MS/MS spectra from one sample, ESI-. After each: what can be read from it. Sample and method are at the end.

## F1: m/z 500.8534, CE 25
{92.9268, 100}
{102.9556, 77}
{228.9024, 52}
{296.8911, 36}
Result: Likely inorganic or metal-containing ion. (p = 0.80). RT 20.3 min.

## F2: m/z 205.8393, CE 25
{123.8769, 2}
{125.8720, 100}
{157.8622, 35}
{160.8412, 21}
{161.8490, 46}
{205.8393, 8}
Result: Likely inorganic or metal-containing ion. (p = 0.80). RT 20.3 min.

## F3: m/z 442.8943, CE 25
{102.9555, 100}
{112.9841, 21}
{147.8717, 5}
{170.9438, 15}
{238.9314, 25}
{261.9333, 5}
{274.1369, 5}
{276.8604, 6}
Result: Likely inorganic or metal-containing ion. (p = 0.80). RT 20.3 min.

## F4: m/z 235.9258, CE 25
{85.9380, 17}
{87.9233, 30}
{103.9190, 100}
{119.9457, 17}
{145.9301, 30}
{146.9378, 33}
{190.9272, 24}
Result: Likely inorganic or metal-containing ion. (p = 0.80). RT 20.3 min.

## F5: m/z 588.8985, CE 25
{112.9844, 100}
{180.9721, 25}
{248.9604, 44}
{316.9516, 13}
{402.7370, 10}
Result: Likely inorganic or metal-containing ion. (p = 0.80). RT 20.3 min.

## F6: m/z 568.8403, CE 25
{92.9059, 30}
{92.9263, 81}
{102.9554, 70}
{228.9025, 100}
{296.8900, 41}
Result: Likely inorganic or metal-containing ion. (p = 0.80). RT 20.3 min.

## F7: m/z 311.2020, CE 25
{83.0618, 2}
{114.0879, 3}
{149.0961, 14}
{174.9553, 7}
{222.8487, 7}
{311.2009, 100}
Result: Ion C21H27O2-, likely [M-H]- of C21H28O2; structure open. RT 20.3 min.

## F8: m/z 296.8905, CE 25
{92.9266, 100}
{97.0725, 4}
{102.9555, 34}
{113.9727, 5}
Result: Likely salt cluster ion: C3H3O6Cl2Na4-. (p = 0.94). RT 20.3 min.

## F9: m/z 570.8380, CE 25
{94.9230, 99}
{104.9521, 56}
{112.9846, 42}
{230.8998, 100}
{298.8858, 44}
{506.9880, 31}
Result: Likely inorganic or metal-containing ion. (p = 0.80). RT 20.3 min.

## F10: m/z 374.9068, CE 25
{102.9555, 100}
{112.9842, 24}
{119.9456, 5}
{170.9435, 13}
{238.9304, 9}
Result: Likely salt cluster ion: C5H5O10ClNa5-. (p = 0.97). RT 20.3 min.

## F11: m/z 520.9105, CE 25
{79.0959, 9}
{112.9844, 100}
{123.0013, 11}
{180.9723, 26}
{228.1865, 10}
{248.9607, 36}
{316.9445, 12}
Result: Likely inorganic or metal-containing ion. (p = 0.80). RT 20.3 min.

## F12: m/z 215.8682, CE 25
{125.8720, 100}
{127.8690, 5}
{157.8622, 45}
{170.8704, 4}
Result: Likely inorganic or metal-containing ion. (p = 0.80). RT 20.3 min.

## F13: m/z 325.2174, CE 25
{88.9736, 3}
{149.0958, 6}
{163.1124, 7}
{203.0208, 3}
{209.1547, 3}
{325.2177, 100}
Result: Composition C22H29O2-; not identified further. RT 20.3 min.

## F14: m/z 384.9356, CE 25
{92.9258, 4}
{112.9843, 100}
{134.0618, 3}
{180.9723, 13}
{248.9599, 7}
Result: Likely salt cluster ion: C6O6F9Na2-. (p = 0.96). RT 20.3 min.

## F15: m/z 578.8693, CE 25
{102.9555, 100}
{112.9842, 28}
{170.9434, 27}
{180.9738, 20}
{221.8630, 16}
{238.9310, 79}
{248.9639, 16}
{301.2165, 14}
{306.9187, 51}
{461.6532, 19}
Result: Likely inorganic or metal-containing ion. (p = 0.80). RT 20.3 min.

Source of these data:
Acquired on: Thermo Q Exactive Orbitrap
Study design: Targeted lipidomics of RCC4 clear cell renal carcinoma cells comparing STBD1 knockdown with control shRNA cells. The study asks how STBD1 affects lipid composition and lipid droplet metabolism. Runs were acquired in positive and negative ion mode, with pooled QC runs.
Sample metadata: run type: pooled QC; method: negative ion mode; material: Renal cancer cells (RCC4); chromatography: Reversed phase; ACQUITY UPLC CSH C18 (150 x 2.1mm,1.7um); sample source: Renal cancer cells (RCC4) Factor Value[Ion
Data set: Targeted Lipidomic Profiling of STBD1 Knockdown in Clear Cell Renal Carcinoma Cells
